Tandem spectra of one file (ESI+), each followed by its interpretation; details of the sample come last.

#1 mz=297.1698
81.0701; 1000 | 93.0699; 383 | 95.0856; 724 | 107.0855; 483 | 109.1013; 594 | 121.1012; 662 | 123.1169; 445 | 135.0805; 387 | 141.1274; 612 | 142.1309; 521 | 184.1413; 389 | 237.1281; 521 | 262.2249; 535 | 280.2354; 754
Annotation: Tentative composition C16H25O5+. This ion alone may not settle the call. (p = 0.84). RT 620 s.
Assigned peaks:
  m/z 141.1274 C9H17O+
  m/z 135.0805 C9H11O+
  m/z 123.1169 C9H15+
  m/z 121.1012 C9H13+
  m/z 109.1013 C8H13+
  m/z 107.0855 C8H11+
  m/z 95.0856 C7H11+
  m/z 93.0699 C7H9+
  m/z 81.0701 C6H9+

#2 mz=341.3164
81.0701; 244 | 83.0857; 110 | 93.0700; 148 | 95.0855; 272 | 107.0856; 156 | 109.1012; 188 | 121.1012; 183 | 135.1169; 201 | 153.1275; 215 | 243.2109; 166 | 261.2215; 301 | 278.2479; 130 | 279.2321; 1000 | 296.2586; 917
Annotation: Tentative composition C20H41N2O2+. This ion alone may not settle the call. (p = 0.67). RT 622 s.
Assigned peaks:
  m/z 296.2586 C18H34NO2+ loss of C2H7N
  m/z 278.2479 C18H32NO+ loss of C2H9NO
  m/z 153.1275 C10H17O+
  m/z 135.1169 C10H15+
  m/z 121.1012 C9H13+
  m/z 109.1012 C8H13+
  m/z 107.0856 C8H11+
  m/z 95.0855 C7H11+
  m/z 93.0700 C7H9+
  m/z 83.0857 C6H11+
  m/z 81.0701 C6H9+

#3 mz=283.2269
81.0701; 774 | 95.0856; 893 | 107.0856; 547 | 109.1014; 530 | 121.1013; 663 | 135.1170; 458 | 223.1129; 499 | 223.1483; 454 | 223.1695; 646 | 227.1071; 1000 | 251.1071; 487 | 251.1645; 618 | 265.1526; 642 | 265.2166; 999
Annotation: Tentative composition C17H31O3+. (p = 0.89). RT 623 s.
Assigned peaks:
  m/z 265.2166 C17H29O2+ loss of H2O
  m/z 223.1695 C14H23O2+ loss of C3H8O
  m/z 135.1170 C10H15+
  m/z 121.1013 C9H13+
  m/z 109.1014 C8H13+
  m/z 107.0856 C8H11+
  m/z 95.0856 C7H11+
  m/z 81.0701 C6H9+

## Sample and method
Source given for the study: environmental samples
MS platform: Q Exactive
Study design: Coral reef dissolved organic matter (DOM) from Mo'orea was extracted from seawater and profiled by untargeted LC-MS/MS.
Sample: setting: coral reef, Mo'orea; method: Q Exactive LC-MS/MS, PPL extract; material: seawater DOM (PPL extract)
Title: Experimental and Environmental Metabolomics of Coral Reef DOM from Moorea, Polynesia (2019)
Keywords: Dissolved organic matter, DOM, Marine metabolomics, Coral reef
